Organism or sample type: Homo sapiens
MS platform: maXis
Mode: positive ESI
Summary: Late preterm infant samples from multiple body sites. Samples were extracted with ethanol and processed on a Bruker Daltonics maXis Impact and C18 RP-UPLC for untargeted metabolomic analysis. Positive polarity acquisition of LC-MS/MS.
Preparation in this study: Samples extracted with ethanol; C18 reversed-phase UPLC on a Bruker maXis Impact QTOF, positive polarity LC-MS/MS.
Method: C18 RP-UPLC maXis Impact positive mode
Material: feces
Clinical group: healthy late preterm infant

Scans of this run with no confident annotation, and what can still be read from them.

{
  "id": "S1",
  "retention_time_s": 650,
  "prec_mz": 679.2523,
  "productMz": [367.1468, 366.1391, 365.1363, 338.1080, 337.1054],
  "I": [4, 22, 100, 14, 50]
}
Formula candidates: C40H39O10+, score 0.17.

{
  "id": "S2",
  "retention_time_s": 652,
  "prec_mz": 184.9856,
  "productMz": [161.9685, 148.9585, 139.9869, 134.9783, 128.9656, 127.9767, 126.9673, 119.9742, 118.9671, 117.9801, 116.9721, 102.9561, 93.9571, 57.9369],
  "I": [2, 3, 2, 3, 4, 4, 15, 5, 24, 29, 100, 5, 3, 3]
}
Reads as inorganic or metal-containing ion. (p = 0.80)

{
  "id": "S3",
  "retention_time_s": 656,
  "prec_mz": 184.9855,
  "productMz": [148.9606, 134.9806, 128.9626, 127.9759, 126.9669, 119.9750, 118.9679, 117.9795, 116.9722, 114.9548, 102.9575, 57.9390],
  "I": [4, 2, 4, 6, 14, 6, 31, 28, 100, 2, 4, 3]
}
Reads as inorganic or metal-containing ion. (p = 0.80)

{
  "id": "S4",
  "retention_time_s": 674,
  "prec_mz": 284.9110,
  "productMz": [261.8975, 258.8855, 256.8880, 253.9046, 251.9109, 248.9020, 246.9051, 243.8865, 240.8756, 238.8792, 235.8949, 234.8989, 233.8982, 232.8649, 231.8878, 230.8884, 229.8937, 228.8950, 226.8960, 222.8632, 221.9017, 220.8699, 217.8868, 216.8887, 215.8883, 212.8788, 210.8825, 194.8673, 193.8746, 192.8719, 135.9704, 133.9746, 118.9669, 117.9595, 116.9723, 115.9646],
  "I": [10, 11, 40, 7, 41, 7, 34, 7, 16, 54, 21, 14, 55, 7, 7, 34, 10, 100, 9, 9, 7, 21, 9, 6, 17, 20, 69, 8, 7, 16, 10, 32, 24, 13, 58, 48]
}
Reads as inorganic or metal-containing ion. (p = 0.80)

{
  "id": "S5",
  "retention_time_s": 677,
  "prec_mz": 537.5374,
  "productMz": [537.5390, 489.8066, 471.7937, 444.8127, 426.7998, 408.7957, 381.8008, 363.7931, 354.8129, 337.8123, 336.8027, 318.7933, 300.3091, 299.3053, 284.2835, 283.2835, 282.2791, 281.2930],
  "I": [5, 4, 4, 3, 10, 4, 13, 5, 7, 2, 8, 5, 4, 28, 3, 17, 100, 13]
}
Tentatively N-[2-(hexadecanoylamino)ethyl]hexadecanamide, CCCCCCCCCCCCCCCC(=O)NCCNC(=O)CCCCCCCCCCCCCCC or a related isomer (C34H68N2O2, [M+H]+). Likely class: Fatty Acyls. (p = 0.66).
Chance of each structure for C34H68N2O2 [M+H]+: N-[2-(hexadecanoylamino)ethyl]hexadecanamide, CCCCCCCCCCCCCCCC(=O)NCCNC(=O)CCCCCCCCCCCCCCC, p=0.66 | something else, p=0.34

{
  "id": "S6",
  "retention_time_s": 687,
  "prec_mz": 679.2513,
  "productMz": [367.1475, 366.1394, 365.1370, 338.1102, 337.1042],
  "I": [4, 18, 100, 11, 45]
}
Formula candidates: C40H39O10+, score 0.13.

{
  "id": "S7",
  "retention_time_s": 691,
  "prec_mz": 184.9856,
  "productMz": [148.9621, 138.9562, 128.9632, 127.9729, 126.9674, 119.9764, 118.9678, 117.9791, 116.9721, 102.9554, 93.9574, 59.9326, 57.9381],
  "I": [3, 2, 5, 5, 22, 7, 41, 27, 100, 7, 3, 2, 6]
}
Reads as inorganic or metal-containing ion. (p = 0.80)

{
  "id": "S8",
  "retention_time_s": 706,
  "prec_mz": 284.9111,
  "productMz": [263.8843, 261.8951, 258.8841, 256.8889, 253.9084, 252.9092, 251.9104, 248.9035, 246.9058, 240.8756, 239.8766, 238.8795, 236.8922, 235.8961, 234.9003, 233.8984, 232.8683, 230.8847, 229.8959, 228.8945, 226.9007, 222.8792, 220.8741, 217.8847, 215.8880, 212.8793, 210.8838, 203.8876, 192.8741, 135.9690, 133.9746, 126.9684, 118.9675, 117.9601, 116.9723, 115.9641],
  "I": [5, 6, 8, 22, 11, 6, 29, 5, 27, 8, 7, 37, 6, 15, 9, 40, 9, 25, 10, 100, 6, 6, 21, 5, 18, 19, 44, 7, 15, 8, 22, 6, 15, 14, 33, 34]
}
Reads as inorganic or metal-containing ion. (p = 0.80)

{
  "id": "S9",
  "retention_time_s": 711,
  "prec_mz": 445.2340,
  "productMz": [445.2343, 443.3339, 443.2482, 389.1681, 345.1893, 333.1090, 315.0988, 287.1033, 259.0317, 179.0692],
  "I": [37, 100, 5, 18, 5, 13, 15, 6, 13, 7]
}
Tentative composition C20H39NaO7P+.

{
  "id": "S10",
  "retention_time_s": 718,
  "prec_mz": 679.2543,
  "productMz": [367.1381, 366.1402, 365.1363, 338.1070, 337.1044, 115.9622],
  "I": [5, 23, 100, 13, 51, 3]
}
Formula candidates: C40H39O10+, score 0.16; C28H43N2O17+, score 0.11.

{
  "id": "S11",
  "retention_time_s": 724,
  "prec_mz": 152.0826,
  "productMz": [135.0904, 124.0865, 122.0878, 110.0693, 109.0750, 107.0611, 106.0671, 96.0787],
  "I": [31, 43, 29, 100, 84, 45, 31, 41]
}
Precursor loses CH3NO to 107.0611. Likely formula C7H9N3O ([M+H]+, ion C7H10N3O+).

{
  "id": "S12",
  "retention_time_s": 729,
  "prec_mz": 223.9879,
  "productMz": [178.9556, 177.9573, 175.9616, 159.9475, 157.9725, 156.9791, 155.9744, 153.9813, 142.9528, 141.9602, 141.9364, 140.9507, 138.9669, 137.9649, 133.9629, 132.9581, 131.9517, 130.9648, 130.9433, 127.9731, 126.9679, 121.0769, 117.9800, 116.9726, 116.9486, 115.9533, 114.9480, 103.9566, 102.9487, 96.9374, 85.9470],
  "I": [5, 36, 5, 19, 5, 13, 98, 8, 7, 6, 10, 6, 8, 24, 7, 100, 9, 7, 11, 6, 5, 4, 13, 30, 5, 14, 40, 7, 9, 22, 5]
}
Reads as inorganic or metal-containing ion. (p = 0.80)
